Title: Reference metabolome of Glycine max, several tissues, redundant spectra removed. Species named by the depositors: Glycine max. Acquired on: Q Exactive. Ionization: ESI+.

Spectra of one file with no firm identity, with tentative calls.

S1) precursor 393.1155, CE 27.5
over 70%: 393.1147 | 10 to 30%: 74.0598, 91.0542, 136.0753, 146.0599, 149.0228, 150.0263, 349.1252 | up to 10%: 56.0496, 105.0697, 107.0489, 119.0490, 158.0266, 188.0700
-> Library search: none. Ranked ion formulas (unconfirmed): C14H21N2O11+, score 0.13; C15H25N2O6S2+, score 0.09. Neutral losses: CO2 to 349.1252. Low-mass fragments fit 136.0753 C8H10NO+, 107.0489 C7H7O+, 105.0697 C8H9+, 91.0542 C7H7+, 74.0598 C3H8NO+, 56.0496 C3H6N+.

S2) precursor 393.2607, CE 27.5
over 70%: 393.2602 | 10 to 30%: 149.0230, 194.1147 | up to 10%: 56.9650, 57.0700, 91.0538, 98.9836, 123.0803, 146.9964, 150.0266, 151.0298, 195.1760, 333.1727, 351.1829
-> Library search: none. No confident formula. Low-mass fragments fit 123.0803 C8H11O+, 91.0538 C7H7+, 57.0700 C4H9+.

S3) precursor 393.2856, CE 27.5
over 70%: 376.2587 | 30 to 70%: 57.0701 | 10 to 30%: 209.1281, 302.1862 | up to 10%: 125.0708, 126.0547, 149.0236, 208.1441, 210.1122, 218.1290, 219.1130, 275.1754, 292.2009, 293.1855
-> [M+NH4]+ of C21H33N3O3; best candidate, uncertain: CC(C)(C)C(=O)Nc1cc(NC(=O)C(C)(C)C)cc(NC(=O)C(C)(C)C)c1. Class: Benzene and substituted derivatives. Estimated probability 0.59.
Fragment ions: 376.2587 = C21H34N3O3+ loss of NH3 | 302.1862 = C19H26O3+• | 293.1855 = C16H25N2O3+ loss of C5H12N2 | 292.2009 = C16H26N3O2+ loss of C5H11NO | 275.1754 = C16H23N2O2+ loss of C5H14N2O | 218.1290 = C12H16N3O+ loss of C9H21NO2 | 209.1281 = C11H17N2O2+ loss of C10H20N2O | 126.0547 = C6H8NO2+ | 125.0708 = C6H9N2O+ | 57.0701 = C4H9+
Chance of each structure for C21H33N3O3 [M+NH4]+: CC(C)(C)C(=O)Nc1cc(NC(=O)C(C)(C)C)cc(NC(=O)C(C)(C)C)c1 0.59 | other 0.41
